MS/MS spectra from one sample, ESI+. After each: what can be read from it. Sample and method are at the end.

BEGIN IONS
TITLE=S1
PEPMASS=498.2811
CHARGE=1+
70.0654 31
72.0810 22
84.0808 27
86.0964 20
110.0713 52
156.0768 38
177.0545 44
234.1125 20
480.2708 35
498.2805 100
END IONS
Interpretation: Precursor loses H2O to 480.2708. Tentative formulas, best first: C24H40N3O8+ (score 0.64, explains 97%). The first would be C24H39N3O8 as [M+H]+. Assuming C24H40N3O8+: fragment formulas: 480.2708 C24H38N3O7+, 234.1125 C13H16NO3+, 177.0545 C10H9O3+, 156.0768 C6H10N3O2+, 110.0713 C5H8N3+, 86.0964 C5H12N+, 84.0808 C5H10N+, 72.0810 C4H10N+, 70.0654 C4H8N+. Elutes at 2.6 min.

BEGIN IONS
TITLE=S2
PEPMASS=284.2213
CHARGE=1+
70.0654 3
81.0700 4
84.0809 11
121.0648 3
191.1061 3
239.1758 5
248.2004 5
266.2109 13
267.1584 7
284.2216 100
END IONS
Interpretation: C16H30NO3+; most likely C16H29NO3 as [M+H]+. No structure assigned. Elutes at 2.6 min.
Assigned peaks: m/z 70.0654 C4H8N+; m/z 81.0700 C6H9+; m/z 84.0809 C5H10N+; m/z 121.0648 C8H9O+ (C8H21NO2 lost); m/z 248.2004 C16H26NO+ (2 H2O lost); m/z 266.2109 C16H28NO2+ (H2O lost); m/z 284.2216 precursor

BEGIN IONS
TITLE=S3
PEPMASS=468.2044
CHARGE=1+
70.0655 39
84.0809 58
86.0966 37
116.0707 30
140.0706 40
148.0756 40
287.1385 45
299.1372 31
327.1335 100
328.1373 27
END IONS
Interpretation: Tentative composition C23H34NO7S+. The call may need more than this one scan. Elutes at 2.6 min.
Assigned peaks: m/z 70.0655 C4H8N+; m/z 84.0809 C5H10N+; m/z 86.0966 C5H12N+; m/z 116.0707 C5H10NO2+; m/z 140.0706 C7H10NO2+; m/z 148.0756 C9H10NO+; m/z 299.1372 C14H21NO6+•

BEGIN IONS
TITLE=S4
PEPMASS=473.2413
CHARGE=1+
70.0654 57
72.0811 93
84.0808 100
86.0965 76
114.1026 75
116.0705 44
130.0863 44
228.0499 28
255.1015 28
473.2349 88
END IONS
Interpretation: By mass alone: 116.0705 C5H10NO2+, 86.0965 C5H12N+, 84.0808 C5H10N+, 72.0811 C4H10N+, 70.0654 C4H8N+. Commonly read as 86.0965 (leucine or isoleucine immonium), 84.0808 (lysine or pipecolate immonium), 70.0654 (proline immonium), though other structures fit. Elutes at 2.6 min.

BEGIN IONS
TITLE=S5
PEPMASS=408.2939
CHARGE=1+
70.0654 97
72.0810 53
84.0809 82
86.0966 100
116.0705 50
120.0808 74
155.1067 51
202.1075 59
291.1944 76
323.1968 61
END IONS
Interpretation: By mass alone: 120.0808 C8H10N+, 116.0705 C5H10NO2+, 86.0966 C5H12N+, 84.0809 C5H10N+, 72.0810 C4H10N+, 70.0654 C4H8N+. Commonly read as 120.0808 (phenylalanine immonium), 86.0966 (leucine or isoleucine immonium), 84.0809 (lysine or pipecolate immonium), though other structures fit. Tentative formulas, best first: C20H42NO7+ (score 0.30, explains 95%). Elutes at 2.6 min.

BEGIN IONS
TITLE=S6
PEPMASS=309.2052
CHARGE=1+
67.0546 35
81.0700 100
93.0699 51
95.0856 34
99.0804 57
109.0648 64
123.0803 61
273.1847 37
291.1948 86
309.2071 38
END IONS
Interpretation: Precursor loses H2O to 291.1948, 2 H2O to 273.1847. By mass alone: 95.0856 C7H11+, 93.0699 C7H9+, 81.0700 C6H9+, 67.0546 C5H7+. Elutes at 2.5 min.

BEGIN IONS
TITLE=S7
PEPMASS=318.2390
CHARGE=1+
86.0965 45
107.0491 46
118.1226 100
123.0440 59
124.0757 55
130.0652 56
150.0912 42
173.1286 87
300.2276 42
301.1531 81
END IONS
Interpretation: Precursor loses H2O to 300.2276. By mass alone: 118.1226 C6H16NO+, 86.0965 C5H12N+. Commonly read as 86.0965 (leucine or isoleucine immonium), though other structures fit. Elutes at 2.6 min.

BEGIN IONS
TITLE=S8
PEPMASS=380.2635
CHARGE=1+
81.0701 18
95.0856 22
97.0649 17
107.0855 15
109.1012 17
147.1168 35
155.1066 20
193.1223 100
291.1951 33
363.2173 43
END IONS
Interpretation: Tentative composition C18H38NO7+. This scan alone may not settle the call. Elutes at 2.6 min.
Assigned peaks: m/z 81.0701 C6H9+; m/z 95.0856 C7H11+; m/z 97.0649 C6H9O+; m/z 107.0855 C8H11+; m/z 109.1012 C8H13+; m/z 147.1168 C11H15+; m/z 155.1066 C9H15O2+; m/z 193.1223 C12H17O2+ (C6H21NO5 lost); m/z 291.1951 C18H27O3+ (H11NO4 lost)

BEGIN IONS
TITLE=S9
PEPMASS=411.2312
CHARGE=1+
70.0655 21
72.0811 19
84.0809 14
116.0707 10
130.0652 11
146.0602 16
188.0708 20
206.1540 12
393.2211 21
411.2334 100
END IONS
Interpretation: Precursor loses H2O to 393.2211. By mass alone: 130.0652 C9H8N+, 116.0707 C5H10NO2+, 84.0809 C5H10N+, 72.0811 C4H10N+, 70.0655 C4H8N+. Commonly read as 130.0652 (indole methylene), 84.0809 (lysine or pipecolate immonium), 70.0655 (proline immonium), though other structures fit. Tentative formulas, best first: C21H35N2O4S+ (score 0.48, explains 92%). Elutes at 2.6 min.

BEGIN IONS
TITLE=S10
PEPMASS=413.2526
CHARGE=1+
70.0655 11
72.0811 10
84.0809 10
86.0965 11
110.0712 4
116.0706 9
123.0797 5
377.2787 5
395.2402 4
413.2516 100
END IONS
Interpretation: Tentative composition C23H33N4O3+. This scan alone may not settle the call. Elutes at 2.5 min.
Assigned peaks: m/z 70.0655 C4H8N+; m/z 72.0811 C4H10N+; m/z 84.0809 C5H10N+; m/z 86.0965 C5H12N+; m/z 110.0712 C5H8N3+; m/z 116.0706 C5H10NO2+; m/z 123.0797 C8H11O+; m/z 413.2516 precursor

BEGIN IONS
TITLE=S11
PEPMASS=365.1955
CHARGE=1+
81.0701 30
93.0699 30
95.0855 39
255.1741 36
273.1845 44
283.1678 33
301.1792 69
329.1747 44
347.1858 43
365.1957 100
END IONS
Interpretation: Precursor loses H2O to 347.1858, 2 H2O to 329.1747, CH2O2 + H2O to 301.1792. By mass alone: 95.0855 C7H11+, 93.0699 C7H9+, 81.0701 C6H9+. Elutes at 2.6 min.

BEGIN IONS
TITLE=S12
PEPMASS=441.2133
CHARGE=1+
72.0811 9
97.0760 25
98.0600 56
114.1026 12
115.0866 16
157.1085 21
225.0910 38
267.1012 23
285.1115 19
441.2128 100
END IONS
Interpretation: C23H29N4O5+; most likely C23H28N4O5 as [M+H]+. No structure assigned. Elutes at 2.6 min.
Possible structures for C23H28N4O5 [M+H]+ (probability): 0.13 N=C(N)NCCCCNC(=O)C1c2cc(CCC(=O)O)ccc2OC1c1ccc(O)cc1 (in silico); 0.03 N=C(N)NCCCCNC(=O)C1C(c2ccc(O)cc2)C(C(=O)O)C1c1ccc(O)cc1 (in silico); 0.84 not listed
Assigned peaks: m/z 72.0811 C4H10N+; m/z 97.0760 C5H9N2+; m/z 98.0600 C5H8NO+; m/z 114.1026 C5H12N3+; m/z 115.0866 C5H11N2O+; m/z 157.1085 C6H13N4O+; m/z 225.0910 C15H13O2+; m/z 267.1012 C17H15O3+ (C6H14N4O2 lost); m/z 285.1115 C17H17O4+ (C6H12N4O lost); m/z 441.2128 precursor

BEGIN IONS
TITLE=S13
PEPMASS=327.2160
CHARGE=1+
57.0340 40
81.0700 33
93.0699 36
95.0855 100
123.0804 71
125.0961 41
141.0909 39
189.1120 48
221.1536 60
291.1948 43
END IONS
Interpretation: Precursor loses 2 H2O to 291.1948. By mass alone: 95.0855 C7H11+, 93.0699 C7H9+, 81.0700 C6H9+, 57.0340 C3H5O+. Elutes at 2.6 min.

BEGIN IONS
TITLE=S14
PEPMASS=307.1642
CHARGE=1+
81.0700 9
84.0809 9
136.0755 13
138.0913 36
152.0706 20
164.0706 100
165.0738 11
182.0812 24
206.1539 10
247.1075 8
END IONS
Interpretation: Tentative composition C16H23N2O4+. Elutes at 2.5 min.
Assigned peaks: m/z 81.0700 C6H9+; m/z 84.0809 C5H10N+; m/z 136.0755 C8H10NO+ (C8H13NO3 lost); m/z 138.0913 C8H12NO+ (C8H11NO3 lost); m/z 152.0706 C8H10NO2+ (C8H13NO2 lost); m/z 164.0706 C9H10NO2+ (C7H13NO2 lost); m/z 182.0812 C9H12NO3+ (C7H11NO lost); m/z 206.1539 C13H20NO+ (C3H3NO3 lost); m/z 247.1075 C13H15N2O3+ (C3H8O lost)

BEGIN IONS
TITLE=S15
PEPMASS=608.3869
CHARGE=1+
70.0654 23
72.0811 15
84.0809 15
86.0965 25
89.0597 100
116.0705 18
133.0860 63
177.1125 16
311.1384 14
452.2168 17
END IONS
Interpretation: Tentative composition C26H58NO14+. Elutes at 2.6 min.
Assigned peaks: m/z 89.0597 C4H9O2+; m/z 177.1125 C8H17O4+; m/z 311.1384 C15H21NO6+•

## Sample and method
Sample origin: Mus musculus
Acquired on: Q Exactive
Preparation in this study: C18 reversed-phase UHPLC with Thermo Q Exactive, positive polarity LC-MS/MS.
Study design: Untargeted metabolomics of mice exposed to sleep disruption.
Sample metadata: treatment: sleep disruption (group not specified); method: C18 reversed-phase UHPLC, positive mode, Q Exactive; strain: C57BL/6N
Study: ONR MouseStudy
